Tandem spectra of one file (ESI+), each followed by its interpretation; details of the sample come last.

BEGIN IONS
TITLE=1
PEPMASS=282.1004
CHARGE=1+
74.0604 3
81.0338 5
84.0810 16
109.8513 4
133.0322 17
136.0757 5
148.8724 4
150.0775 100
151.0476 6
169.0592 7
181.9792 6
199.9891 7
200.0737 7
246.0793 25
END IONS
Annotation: Neutral losses: 2 H2O to 246.0793. By mass alone: 150.0775 C6H8N5+, 84.0810 C5H10N+, 81.0338 C5H5O+. Often a marker: 84.0810 (lysine or pipecolate immonium); isomers are possible. Elutes at 22 s.

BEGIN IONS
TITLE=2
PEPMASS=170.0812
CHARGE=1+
55.0544 5 C4H7+ (C4H5NO3 lost)
72.0447 32 C3H6NO+ (C5H6O2 lost)
72.9371 6
82.0653 20 C5H8N+ (C3H4O3 lost)
83.0492 18 C5H7O+ (C3H5NO2 lost)
86.0964 8 C5H12N+ (C3O3 lost)
88.9685 9
89.0709 42
92.0493 8 C6H6N+ (C2H6O3 lost)
100.0759 19 C5H10NO+ (C3H2O2 lost)
106.9791 6
110.0600 90 C6H8NO+ (C2H4O2 lost)
111.0441 68 C6H7O2+ (C2H5NO lost)
118.0274 5
128.0705 95 C6H10NO2+ (C2H2O lost)
128.9507 100
135.9347 5
136.0459 6
146.9613 66
147.9690 5
148.0186 6
170.0826 9 precursor
END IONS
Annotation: The ion is C8H12NO3+. Elutes at 164 s.

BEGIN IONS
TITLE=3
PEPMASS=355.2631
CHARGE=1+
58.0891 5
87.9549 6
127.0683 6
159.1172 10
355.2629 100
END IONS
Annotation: Ion formula probably C24H35O2+. Elutes at 356 s.

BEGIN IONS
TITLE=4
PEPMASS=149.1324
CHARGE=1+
77.0634 7
79.0548 10 C6H7+ (C5H10 lost)
81.0701 16 C6H9+ (C5H8 lost)
93.0700 65 C7H9+ (C4H8 lost)
105.0339 19
105.9633 16
107.0796 7
107.0864 41 C8H11+ (C3H6 lost)
107.9604 35
121.0293 13
121.1017 36 C9H13+ (C2H4 lost)
149.1324 100 precursor
END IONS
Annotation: C11H17+; most likely C11H18O as [M+H-H2O]+. No structure assigned. This scan alone may not settle the call. Elutes at 371 s.
Candidates for C11H18O [M+H-H2O]+, with the chance of each: 2,4-Undecadienal, CCCCCCC=CC=CC=O (0.31); Nopol, CC1(C)C2CC=C(CCO)C1C2 (0.06); undeca-1,5,7-trien-4-ol, C=CCC(O)C=CC=CCCC (0.04); not listed (0.59)

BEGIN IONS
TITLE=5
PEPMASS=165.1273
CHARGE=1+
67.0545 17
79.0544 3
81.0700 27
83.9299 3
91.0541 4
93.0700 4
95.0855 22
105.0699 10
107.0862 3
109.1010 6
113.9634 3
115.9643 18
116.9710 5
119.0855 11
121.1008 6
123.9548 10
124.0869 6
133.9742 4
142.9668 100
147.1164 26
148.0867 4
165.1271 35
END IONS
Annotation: The ion is C11H17O+. Elutes at 387 s.

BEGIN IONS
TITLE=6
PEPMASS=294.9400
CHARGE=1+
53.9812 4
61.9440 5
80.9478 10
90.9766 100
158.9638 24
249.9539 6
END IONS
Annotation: Likely inorganic or metal-containing ion. Elutes at 504 s.

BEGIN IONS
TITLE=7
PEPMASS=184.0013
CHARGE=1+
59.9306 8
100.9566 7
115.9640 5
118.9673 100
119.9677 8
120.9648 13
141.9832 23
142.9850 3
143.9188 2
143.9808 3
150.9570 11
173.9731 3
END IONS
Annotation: Likely inorganic or metal-containing ion. Elutes at 713 s.

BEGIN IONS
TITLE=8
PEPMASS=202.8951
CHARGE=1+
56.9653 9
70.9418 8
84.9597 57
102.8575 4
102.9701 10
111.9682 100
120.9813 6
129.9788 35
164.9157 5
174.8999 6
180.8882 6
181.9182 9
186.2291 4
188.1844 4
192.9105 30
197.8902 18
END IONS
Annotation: Likely inorganic or metal-containing ion. Elutes at 724 s.

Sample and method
Organism: Rattus norvegicus
Acquired on: Q Exactive
Material: cecum
Extract: 50% MeOH
Setting: site NY
Method: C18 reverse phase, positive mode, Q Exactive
Study: CMI - SEED - Cecum Metabolomics
Keywords: rat, cecum, SEED, CMI
